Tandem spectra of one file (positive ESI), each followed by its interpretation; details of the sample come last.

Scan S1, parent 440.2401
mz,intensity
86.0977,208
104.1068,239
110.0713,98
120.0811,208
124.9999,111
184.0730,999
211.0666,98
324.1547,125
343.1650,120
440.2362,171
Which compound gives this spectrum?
Best ion formula, uncertain: C19H39NO8P+. Observed at 4.6 min.
Peak formulas, by exact mass: 86.0977: C5H12N+; 104.1068: C5H14NO+; 120.0811: C8H10N+; 124.9999: C2H6O4P+; 184.0730: C5H15NO4P+
Possible structures (probability): CCCCCC(=O)OC(COC(=O)CCCC)COP(=O)(O)OCC[N+](C)(C)C as [M]+ 9%; CCCCCCC(=O)OC(COC(=O)CCC)COP(=O)([O-])OCC[N+](C)(C)C as [M+H]+ 7%; CCCCCC(=O)OCC(COP(=O)([O-])OCC[N+](C)(C)C)OC(=O)CCCC as [M+H]+ (in silico) 4%; CCCCCC(=O)OC(COC(=O)CCCC)COP(=O)([O-])OCC[N+](C)(C)C as [M+H]+ (in silico) 3%; none of these 77%

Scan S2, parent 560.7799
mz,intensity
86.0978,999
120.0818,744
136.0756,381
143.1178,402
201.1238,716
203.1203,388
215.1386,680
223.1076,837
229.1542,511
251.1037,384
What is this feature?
Low-mass fragments fit 143.1178 C7H15N2O+, 136.0756 C8H10NO+. Possible markers: 136.0756 (tyrosine immonium). Observed at 4.3 min.

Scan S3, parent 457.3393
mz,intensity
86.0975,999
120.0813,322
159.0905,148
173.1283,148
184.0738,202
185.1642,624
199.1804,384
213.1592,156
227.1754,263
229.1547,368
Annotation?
Best ion formula, uncertain: C23H45N4O5+. Observed at 4.4 min.
Peak formulas, by exact mass: 86.0975: C5H12N+; 120.0813: C8H10N+; 173.1283: C8H17N2O2+; 184.0738: C9H12O4+•; 199.1804: C11H23N2O+; 227.1754: C12H23N2O2+; 229.1547: C11H21N2O3+

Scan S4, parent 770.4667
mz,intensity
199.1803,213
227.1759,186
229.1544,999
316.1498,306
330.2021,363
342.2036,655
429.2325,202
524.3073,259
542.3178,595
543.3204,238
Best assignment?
Best ion formula, uncertain: C36H64N7O11+. Observed at 4.4 min.
Peak formulas, by exact mass: 199.1803: C11H23N2O+; 227.1759: C12H23N2O2+; 229.1544: C11H21N2O3+; 316.1498: C11H20N6O5+•; 330.2021: C13H26N6O4+•; 342.2036: C16H28N3O5+; 429.2325: C14H33N6O9+; 524.3073: C24H46NO11+

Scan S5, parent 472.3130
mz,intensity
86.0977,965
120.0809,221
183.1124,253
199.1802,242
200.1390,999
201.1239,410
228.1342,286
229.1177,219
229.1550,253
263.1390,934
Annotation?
Ion C22H42N5O6+, likely [M+H]+ of C22H41N5O6; structure open. Observed at 4.3 min.
Peak formulas, by exact mass: 120.0809: C8H10N+; 200.1390: C9H18N3O2+; 201.1239: C9H17N2O3+; 228.1342: C10H18N3O3+; 229.1177: C8H15N5O3+•; 229.1550: C11H21N2O3+

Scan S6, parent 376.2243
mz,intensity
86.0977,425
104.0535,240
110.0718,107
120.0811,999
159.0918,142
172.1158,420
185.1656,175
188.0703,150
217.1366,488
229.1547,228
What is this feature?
Low-mass fragments fit 159.0918 C10H11N2+, 120.0811 C8H10N+, 110.0718 C5H8N3+. Possible markers: 120.0811 (phenylalanine immonium). Observed at 4.2 min.

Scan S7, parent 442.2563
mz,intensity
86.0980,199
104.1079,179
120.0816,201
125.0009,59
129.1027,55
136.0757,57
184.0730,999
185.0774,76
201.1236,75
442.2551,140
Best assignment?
Tentatively the lipid LPC 11:0;O (C19H40NO8P, [M+H]+). A better scan would help confirm this. Observed at 4.5 min.
Peak formulas, by exact mass: 104.1079: C5H14NO+; 120.0816: C8H10N+; 125.0009: C2H6O4P+; 136.0757: C8H10NO+; 184.0730: C5H15NO4P+; 442.2551: C19H41NO8P+ precursor

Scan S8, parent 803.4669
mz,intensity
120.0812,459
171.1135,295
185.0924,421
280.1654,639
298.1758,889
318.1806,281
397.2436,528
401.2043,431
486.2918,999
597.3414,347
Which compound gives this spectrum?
Low-mass fragments fit 171.1135 C8H15N2O2+, 120.0812 C8H10N+. Possible markers: 120.0812 (phenylalanine immonium). Observed at 4.6 min.

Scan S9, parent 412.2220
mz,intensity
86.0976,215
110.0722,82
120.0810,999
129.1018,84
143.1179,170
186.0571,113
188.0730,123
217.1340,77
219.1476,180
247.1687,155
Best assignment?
Ion C23H30N3O4+, likely [M+H]+ of C23H29N3O4; structure open. Observed at 4.4 min.
Peak formulas, by exact mass: 86.0976: C5H12N+; 110.0722: C5H8N3+; 120.0810: C8H10N+; 129.1018: C6H13N2O+; 143.1179: C7H15N2O+; 217.1340: C13H17N2O+; 247.1687: C14H21N3O+•
Possible structures for C23H29N3O4 [M+H]+ (probability): Val-Phe-Phe, CC(C)C(N)C(=O)NC(Cc1ccccc1)C(=O)NC(Cc1ccccc1)C(=O)O 11%; Phe-Phe-Val, CC(C)C(NC(=O)C(Cc1ccccc1)NC(=O)C(N)Cc1ccccc1)C(=O)O 7%; Phe-Val-Phe, CC(C)C(NC(=O)C(N)Cc1ccccc1)C(=O)NC(Cc1ccccc1)C(=O)O 5%; none of these 77%

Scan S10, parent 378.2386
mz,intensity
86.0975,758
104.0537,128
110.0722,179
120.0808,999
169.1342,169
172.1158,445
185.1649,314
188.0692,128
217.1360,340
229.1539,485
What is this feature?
[M+H]+ of C20H31N3O4; a weak lead is Phe-Leu-Val, CC(C)CC(NC(=O)C(N)Cc1ccccc1)C(=O)NC(C(=O)O)C(C)C or something close to it. Observed at 4.2 min.
Peak formulas, by exact mass: 86.0975: C5H12N+; 110.0722: C5H8N3+; 120.0808: C8H10N+; 169.1342: C9H17N2O+; 185.1649: C10H21N2O+

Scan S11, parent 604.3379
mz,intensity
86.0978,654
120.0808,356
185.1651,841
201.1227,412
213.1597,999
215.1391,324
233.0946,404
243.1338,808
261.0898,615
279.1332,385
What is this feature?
Ion C27H50N5O8S+, likely [M+H]+ of C27H49N5O8S; structure open. A better scan would help confirm this. Observed at 4.4 min.
Peak formulas, by exact mass: 120.0808: C8H10N+; 185.1651: C10H21N2O+; 213.1597: C11H21N2O2+; 215.1391: C10H19N2O3+; 243.1338: C11H19N2O4+; 279.1332: C12H17N5O3+•

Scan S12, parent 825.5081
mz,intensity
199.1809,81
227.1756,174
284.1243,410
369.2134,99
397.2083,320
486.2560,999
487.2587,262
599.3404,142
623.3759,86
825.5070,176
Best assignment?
Best ion formula, uncertain: C39H69N8O11+. Observed at 4.5 min.
Peak formulas, by exact mass: 199.1809: C11H23N2O+; 227.1756: C12H23N2O2+; 284.1243: C12H18N3O5+; 599.3404: C27H47N6O9+; 825.5070: C39H69N8O11+ precursor

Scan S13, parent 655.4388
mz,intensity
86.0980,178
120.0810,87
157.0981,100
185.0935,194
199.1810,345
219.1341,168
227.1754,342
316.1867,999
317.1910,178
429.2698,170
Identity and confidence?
Low-mass fragments fit 157.0981 C7H13N2O2+, 120.0810 C8H10N+. Observed at 4.6 min.

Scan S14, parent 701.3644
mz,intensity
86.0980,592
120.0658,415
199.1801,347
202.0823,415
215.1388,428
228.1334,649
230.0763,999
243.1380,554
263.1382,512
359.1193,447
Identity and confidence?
Low-mass fragments fit 120.0658 C4H10NO3+. Observed at 4.4 min.

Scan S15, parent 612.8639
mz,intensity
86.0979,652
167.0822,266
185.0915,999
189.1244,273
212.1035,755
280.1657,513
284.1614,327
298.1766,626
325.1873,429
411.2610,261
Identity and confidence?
Low-mass fragments fit 167.0822 C8H11N2O2+. Observed at 4.7 min.

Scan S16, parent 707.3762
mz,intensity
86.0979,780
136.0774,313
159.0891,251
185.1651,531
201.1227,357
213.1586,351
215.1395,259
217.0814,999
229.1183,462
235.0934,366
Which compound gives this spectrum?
No annotation. Observed at 4.3 min.

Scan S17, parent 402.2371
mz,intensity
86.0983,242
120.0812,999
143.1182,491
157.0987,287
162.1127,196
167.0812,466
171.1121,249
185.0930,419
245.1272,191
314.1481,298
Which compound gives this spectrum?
Low-mass fragments fit 162.1127 C7H16NO3+, 143.1182 C7H15N2O+, 120.0812 C8H10N+. Possible markers: 120.0812 (phenylalanine immonium). Observed at 4.5 min.

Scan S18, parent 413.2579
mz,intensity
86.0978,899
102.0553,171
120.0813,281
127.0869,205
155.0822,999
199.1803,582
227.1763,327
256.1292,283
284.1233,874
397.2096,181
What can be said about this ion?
Low-mass fragments fit 155.0822 C7H11N2O2+, 127.0869 C6H11N2O+, 120.0813 C8H10N+, 102.0553 C4H8NO2+. Possible markers: 120.0813 (phenylalanine immonium). Observed at 4.5 min.

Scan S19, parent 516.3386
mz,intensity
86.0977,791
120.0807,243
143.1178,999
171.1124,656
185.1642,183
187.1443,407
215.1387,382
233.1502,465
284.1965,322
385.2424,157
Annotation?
Ion C24H46N5O7+, likely [M+H]+ of C24H45N5O7; structure open. A better scan would help confirm this. Observed at 4.4 min.
Peak formulas, by exact mass: 120.0807: C8H10N+; 143.1178: C7H15N2O+; 171.1124: C8H15N2O2+; 187.1443: C9H19N2O2+; 215.1387: C10H19N2O3+; 233.1502: C10H21N2O4+

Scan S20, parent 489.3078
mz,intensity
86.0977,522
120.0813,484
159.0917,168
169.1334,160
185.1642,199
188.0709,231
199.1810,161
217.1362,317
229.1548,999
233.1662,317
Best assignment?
Ion C26H41N4O5+, likely [M+H]+ of C26H40N4O5; structure open. Observed at 4.5 min.
Peak formulas, by exact mass: 120.0813: C8H10N+; 159.0917: C10H11N2+; 169.1334: C9H17N2O+; 188.0709: C11H10NO2+; 199.1810: C11H23N2O+; 229.1548: C11H21N2O3+; 233.1662: C14H21N2O+

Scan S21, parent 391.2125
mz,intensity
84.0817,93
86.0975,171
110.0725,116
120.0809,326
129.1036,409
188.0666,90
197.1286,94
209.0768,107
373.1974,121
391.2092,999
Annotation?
Low-mass fragments fit 120.0809 C8H10N+. Possible markers: 120.0809 (phenylalanine immonium). Observed at 4.7 min.

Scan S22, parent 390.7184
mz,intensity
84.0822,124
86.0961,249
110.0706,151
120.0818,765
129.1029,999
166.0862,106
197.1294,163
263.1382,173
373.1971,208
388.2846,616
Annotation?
Low-mass fragments fit 129.1029 C6H13N2O+. Observed at 4.6 min.

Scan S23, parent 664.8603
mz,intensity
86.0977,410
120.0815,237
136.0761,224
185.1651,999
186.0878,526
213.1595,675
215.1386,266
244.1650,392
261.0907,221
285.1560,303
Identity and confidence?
Low-mass fragments fit 136.0761 C8H10NO+, 120.0815 C8H10N+. Possible markers: 136.0761 (tyrosine immonium), 120.0815 (phenylalanine immonium). Observed at 4.2 min.

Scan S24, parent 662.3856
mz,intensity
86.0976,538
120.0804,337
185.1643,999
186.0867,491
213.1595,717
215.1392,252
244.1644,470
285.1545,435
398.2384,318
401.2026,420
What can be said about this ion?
Ion C30H53N7NaO8+, likely [M+Na]+ of C30H53N7O8; structure open. This ion alone may not settle the call. Observed at 4.2 min.
Peak formulas, by exact mass: 86.0976: C5H12N+; 120.0804: C8H10N+; 213.1595: C11H21N2O2+; 215.1392: C10H19N2O3+; 244.1644: C9H23N3NaO3+; 398.2384: C16H33N5NaO5+; 401.2026: C15H30N4NaO7+

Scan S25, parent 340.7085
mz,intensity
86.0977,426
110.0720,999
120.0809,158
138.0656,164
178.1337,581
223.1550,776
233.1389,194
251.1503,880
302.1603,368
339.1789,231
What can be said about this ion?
Low-mass fragments fit 120.0809 C8H10N+, 110.0720 C5H8N3+. Possible markers: 120.0809 (phenylalanine immonium), 110.0720 (histidine immonium). Observed at 4.2 min.

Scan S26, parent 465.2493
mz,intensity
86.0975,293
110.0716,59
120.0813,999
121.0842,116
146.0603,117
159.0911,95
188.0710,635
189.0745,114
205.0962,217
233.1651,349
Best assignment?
Ion C26H33N4O4+, likely [M+H]+ of C26H32N4O4; structure open. Observed at 4.6 min.
Peak formulas, by exact mass: 86.0975: C5H12N+; 110.0716: C5H8N3+; 120.0813: C8H10N+; 146.0603: C9H8NO+; 188.0710: C11H10NO2+; 233.1651: C14H21N2O+
Possible structures for C26H32N4O4 [M+H]+ (probability): CC(C)CC(N)C(=O)NC(Cc1ccccc1)C(=O)NC(Cc1c[nH]c2ccccc12)C(=O)O 24%; CC(C)CC(NC(=O)C(N)Cc1ccccc1)C(=O)NC(Cc1c[nH]c2ccccc12)C(=O)O 14%; CCC(C)C(NC(=O)C(N)Cc1ccccc1)C(=O)NC(Cc1c[nH]c2ccccc12)C(=O)O 3%; none of these 59%

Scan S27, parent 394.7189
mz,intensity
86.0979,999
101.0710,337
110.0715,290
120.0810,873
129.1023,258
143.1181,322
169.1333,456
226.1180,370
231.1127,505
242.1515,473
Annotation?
Low-mass fragments fit 143.1181 C7H15N2O+, 129.1023 C6H13N2O+, 120.0810 C8H10N+, 110.0715 C5H8N3+, 101.0710 C4H9N2O+. Possible markers: 120.0810 (phenylalanine immonium), 110.0715 (histidine immonium). Observed at 4.3 min.

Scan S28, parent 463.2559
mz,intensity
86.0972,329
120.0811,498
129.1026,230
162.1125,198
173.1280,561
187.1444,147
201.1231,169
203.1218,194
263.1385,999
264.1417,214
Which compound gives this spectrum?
Ion C23H35N4O6+, likely [M+H]+ of C23H34N4O6; structure open. Observed at 4.3 min.
Peak formulas, by exact mass: 86.0972: C5H12N+; 120.0811: C8H10N+; 129.1026: C6H13N2O+; 162.1125: C7H16NO3+; 173.1280: C8H17N2O2+; 187.1444: C9H19N2O2+; 201.1231: C9H17N2O3+
Possible structures for C23H34N4O6 [M+H]+ (probability): CCC(C)C(NC(=O)C(N)CO)C(=O)N1CCCC1C(=O)NC(Cc1ccccc1)C(=O)O (in silico) 6%; CC(C)CC(NC(=O)C(N)CO)C(=O)N1CCCC1C(=O)NC(Cc1ccccc1)C(=O)O (in silico) 5%; none of these 89%

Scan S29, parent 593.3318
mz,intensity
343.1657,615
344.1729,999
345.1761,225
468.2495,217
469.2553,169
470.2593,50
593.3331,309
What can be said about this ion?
Ion C33H45N4O6+, likely [M+H]+ of C33H44N4O6; structure open. Observed at 4.6 min.

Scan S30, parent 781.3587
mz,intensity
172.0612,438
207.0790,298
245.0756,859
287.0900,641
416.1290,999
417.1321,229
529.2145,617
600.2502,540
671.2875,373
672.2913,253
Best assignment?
Low-mass fragments fit 172.0612 C7H10NO4+. Observed at 4.7 min.

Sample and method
Source: Kyphosus hawaiiensis
Mass spectrometer: maXis
Preparation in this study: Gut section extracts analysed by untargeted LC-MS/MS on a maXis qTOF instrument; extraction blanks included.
Setting: wild-caught
Treatment: wild diet
Material: gut (foregut or midgut)
Dataset: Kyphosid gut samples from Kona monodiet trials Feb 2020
